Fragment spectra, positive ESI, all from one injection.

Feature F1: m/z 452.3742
91.051:53 109.097:57 128.108:373 146.118:104[C7H16NO2+] 174.113:809[C8H16NO3+] 175.117:379 182.160:61 206.082:66 306.206:53 313.273:57[C19H37O3+] 315.179:68 405.350:49 450.295:100 452.371:999[precursor]
-> Ion formula probably C27H50NO4+. Estimated probability 0.87. Retention 6.7 min.

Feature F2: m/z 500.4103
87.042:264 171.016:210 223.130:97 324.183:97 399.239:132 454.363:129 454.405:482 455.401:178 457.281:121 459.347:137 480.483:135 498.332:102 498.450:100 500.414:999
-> Mass differences fit CH2O2 to 454.405. Retention 9.2 min.

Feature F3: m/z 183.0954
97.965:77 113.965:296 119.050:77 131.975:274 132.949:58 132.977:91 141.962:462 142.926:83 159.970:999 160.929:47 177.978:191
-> Likely inorganic or metal-containing ion. Estimated probability 0.80. Retention 1.6 min.

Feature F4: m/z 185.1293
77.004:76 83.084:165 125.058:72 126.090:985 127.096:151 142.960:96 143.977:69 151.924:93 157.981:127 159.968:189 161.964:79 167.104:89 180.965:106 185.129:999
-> Ion formula probably C9H17N2O2+. A better scan would help confirm this. Retention 2.2 min.

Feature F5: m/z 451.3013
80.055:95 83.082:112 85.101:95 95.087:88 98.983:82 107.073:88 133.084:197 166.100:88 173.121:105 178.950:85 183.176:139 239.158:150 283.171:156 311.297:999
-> Ion formula probably C24H44NaO6+. Another ion of the same compound would help confirm this. Retention 8.0 min.

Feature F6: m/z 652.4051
161.133:47[C12H17+] 173.139:28 255.211:140[C19H27+] 256.214:47 435.278:57 545.352:90 574.375:126[C33H52NO7+] 575.378:64[C30H55O10+] 592.384:398[C33H54NO8+] 593.389:210 594.410:35 634.392:57[C35H56NO9+] 650.395:37 652.407:999[precursor]
-> Likely formula C35H57NO10 ([M+H]+, ion C35H58NO10+). Estimated probability 0.82. Retention 3.4 min.
Possible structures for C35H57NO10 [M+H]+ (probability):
CC(=O)OC1CC(CO)CNC12OC1CC3C4CCC5CC(OC6OC(CO)C(O)C(O)C6O)CCC5(C)C4CCC3(C)C1C2C (in silico): 21%
not listed: 79%

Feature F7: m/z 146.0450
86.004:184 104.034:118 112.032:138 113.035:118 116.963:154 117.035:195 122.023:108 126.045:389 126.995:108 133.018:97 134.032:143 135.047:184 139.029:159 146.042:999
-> Mass differences fit C2H2O to 104.034. Small ions: 104.034 C3H6NO3+. Retention 1.9 min.

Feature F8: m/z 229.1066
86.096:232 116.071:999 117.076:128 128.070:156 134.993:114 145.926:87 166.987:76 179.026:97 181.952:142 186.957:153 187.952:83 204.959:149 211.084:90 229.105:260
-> Small ions: 86.096 C5H12N+. Often a marker: 86.096 (leucine or isoleucine immonium); isomers are possible. Retention 2.0 min.

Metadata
Organism: Homo sapiens
Acquired on: maXis
Study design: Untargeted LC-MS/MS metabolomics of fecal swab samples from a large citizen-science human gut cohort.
Material: feces
Extract: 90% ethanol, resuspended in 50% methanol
Clinical group: healthy
Dataset: AmericanGut3K dataset
